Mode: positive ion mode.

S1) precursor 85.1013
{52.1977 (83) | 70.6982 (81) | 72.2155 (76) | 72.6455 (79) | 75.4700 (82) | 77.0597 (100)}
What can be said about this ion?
Tentative composition C6H13+. A better scan would help confirm this. Some main peaks are unassigned, so the spectrum may be mixed. The spectrum may be mixed. tR 2.6 min. Energy setting: 35.

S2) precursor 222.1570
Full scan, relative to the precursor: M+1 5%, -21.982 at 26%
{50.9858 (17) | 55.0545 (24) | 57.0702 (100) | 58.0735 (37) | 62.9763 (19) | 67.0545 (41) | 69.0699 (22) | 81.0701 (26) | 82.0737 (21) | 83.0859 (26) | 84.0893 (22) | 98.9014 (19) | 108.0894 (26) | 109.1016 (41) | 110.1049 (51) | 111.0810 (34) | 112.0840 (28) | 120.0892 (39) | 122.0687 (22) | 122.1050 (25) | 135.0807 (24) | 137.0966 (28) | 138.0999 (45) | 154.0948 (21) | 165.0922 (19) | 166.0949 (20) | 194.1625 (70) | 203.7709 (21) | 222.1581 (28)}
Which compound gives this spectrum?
Composition C14H21O2+; not identified further. The selected precursor is its M+1 isotope peak. tR 2.6 min. Energy setting: 35.

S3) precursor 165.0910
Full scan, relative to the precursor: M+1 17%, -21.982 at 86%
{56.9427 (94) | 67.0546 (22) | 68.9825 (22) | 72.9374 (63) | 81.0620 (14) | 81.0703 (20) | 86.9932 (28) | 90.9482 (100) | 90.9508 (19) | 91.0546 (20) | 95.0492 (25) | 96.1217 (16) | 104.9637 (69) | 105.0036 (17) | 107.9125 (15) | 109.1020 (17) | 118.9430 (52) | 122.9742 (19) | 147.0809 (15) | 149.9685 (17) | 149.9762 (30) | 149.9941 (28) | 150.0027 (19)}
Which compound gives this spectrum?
Tentative composition C10H13O2+. Some main peaks are unassigned, so the spectrum may be mixed. tR 2.6 min. Energy setting: 35.

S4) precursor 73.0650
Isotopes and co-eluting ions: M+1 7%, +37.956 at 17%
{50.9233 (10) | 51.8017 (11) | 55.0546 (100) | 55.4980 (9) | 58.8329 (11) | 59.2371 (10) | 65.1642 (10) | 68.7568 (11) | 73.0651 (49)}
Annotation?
Composition C4H9O+; not identified further. tR 2.6 min. Energy setting: 35.
Ranked candidates for C4H8O [M+H]+: 14% 2-methylpropanal, CC(C)C=O; 7% Butanone, CCC(C)=O; 3% Butanal, CCCC=O; 76% not listed
Peaks: 73.0651: C4H9O+ (precursor); 55.0546: C4H7+ loss of H2O

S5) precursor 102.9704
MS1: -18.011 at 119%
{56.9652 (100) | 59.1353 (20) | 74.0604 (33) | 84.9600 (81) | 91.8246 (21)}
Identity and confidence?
Reads as inorganic or metal-containing ion. A better scan would help confirm this. tR 2.6 min. Energy setting: 35.

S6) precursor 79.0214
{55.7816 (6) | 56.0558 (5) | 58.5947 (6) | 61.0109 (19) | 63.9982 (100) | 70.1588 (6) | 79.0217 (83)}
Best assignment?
Ion C2H7OS+, likely [M+H]+ of C2H6OS; structure open. tR 2.6 min. Energy setting: 35.
Ranked candidates for C2H6OS [M+H]+: 34% Dimethyl sulfoxide, C[S+](C)[O-]; 9% 2-Mercaptoethanol, OCCS; 4% 1-sulfanylethanol, CC(O)S; 53% not listed
Peaks: 79.0217: C2H7OS+ (precursor); 61.0109: C2H5S+ loss of H2O

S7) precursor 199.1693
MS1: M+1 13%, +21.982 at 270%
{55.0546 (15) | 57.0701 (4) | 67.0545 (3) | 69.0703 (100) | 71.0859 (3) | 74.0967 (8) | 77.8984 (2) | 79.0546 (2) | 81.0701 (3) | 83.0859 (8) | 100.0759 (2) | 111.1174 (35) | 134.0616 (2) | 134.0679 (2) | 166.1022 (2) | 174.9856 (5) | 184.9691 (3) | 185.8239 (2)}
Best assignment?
Ion C12H23O2+, likely [M+H]+ of C12H22O2; structure open. tR 2.6 min. Energy setting: 35.
Peaks: 111.1174: C8H15+ loss of C4H8O2; 83.0859: C6H11+ loss of C6H12O2; 69.0703: C5H9+ loss of C7H14O2; 57.0701: C4H9+ loss of C8H14O2; 55.0546: C4H7+ loss of C8H16O2

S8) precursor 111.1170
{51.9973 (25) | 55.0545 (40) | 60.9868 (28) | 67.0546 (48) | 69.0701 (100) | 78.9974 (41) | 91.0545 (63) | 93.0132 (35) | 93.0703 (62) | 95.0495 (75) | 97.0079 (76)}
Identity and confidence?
Composition C8H15+; not identified further. Some main peaks are unassigned, so the spectrum may be mixed. The spectrum may be mixed. tR 2.6 min. Energy setting: 35.

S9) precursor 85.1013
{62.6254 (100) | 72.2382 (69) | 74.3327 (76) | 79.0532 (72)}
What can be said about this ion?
Tentative composition C6H13+. A better scan would help confirm this. Some main peaks are unassigned, so the spectrum may be mixed. The spectrum may be mixed. tR 2.7 min. Energy setting: 35.

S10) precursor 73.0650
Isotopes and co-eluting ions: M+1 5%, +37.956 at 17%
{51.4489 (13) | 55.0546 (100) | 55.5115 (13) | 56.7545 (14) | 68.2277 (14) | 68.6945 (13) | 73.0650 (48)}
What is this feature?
Composition C4H9O+; not identified further. A better scan would help confirm this. tR 2.7 min. Energy setting: 35.
Ranked candidates for C4H8O [M+H]+: 33% 2-methylpropanal, CC(C)C=O; 12% Butanone, CCC(C)=O; 9% Butanal, CCCC=O; 46% not listed
Peaks: 73.0650: C4H9O+ (precursor); 55.0546: C4H7+ loss of H2O

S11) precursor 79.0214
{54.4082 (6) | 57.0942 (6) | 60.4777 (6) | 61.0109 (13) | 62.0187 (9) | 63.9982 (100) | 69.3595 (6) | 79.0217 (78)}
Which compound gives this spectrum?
[M+H]+ of C2H6OS: Dimethyl sulfoxide, C[S+](C)[O-]. tR 2.7 min. Energy setting: 35.
Ranked candidates for C2H6OS [M+H]+: 90% Dimethyl sulfoxide, C[S+](C)[O-]; 10% not listed
Peaks: 79.0217: C2H7OS+ (precursor); 61.0109: C2H5S+ loss of H2O

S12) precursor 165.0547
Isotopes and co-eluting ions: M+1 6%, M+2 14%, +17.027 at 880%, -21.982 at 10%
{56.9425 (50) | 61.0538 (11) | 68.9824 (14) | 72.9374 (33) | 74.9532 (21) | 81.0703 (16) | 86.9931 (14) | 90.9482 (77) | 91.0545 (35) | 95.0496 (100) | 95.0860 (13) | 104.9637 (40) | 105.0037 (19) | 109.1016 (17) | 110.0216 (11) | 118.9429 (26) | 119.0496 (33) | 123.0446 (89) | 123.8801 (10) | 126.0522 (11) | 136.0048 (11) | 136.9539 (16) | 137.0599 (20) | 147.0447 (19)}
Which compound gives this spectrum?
Composition C9H9O3+; not identified further. Some main peaks are unassigned, so the spectrum may be mixed. tR 2.7 min. Energy setting: 35.

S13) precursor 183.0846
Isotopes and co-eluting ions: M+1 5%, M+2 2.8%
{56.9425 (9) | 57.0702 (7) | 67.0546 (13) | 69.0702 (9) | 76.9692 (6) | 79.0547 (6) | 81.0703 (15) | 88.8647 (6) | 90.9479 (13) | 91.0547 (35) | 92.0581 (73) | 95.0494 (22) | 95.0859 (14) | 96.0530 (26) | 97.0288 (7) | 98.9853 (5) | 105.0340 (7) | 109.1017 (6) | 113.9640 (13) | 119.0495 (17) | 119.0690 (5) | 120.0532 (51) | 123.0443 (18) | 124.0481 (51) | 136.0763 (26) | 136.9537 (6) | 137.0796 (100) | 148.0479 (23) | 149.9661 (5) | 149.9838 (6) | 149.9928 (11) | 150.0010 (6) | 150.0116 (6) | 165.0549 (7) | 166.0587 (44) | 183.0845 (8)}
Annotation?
Composition C9H12NO3+; not identified further. The selected precursor is its M+1 isotope peak. tR 2.7 min. Energy setting: 35.

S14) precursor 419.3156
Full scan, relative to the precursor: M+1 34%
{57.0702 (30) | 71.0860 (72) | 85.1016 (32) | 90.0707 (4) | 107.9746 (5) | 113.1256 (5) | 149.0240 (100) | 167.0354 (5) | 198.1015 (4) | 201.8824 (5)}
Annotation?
Tentative formulas, best first: C26H43O4+ (70% of fragment height). Top candidate: [M+H]+ of C26H42O4. Under C26H43O4+: peaks explained: 167.0354 C8H7O4+, 149.0240 C8H5O3+, 85.1016 C6H13+, 71.0860 C5H11+, 57.0702 C4H9+. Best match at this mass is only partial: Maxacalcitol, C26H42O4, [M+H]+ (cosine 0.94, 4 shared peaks). tR 2.7 min. Energy setting: 35.

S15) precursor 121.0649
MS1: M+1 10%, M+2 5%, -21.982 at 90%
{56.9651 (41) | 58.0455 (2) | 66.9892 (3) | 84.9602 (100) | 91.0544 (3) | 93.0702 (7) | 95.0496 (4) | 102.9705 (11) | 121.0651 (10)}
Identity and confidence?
Tentative composition C8H9O+. This spectrum alone may not be enough to confirm it. Some main peaks are unassigned, so the spectrum may be mixed. tR 2.7 min. Energy setting: 35.

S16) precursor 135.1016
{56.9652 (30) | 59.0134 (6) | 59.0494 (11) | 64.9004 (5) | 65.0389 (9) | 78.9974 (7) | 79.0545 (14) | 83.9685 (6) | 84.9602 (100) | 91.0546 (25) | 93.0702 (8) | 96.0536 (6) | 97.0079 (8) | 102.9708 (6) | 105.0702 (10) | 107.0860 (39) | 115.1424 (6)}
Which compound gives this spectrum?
Tentative composition C6H15O3+. Some main peaks are unassigned, so the spectrum may be mixed. The spectrum may be mixed. tR 2.7 min. Energy setting: 35.

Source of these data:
Source: Vibrio cholerae
Mass spectrometer: Thermo Fusion Orbitrap
Strain: N16961 background
Material: bacterial cells
Method: rp pos
Sample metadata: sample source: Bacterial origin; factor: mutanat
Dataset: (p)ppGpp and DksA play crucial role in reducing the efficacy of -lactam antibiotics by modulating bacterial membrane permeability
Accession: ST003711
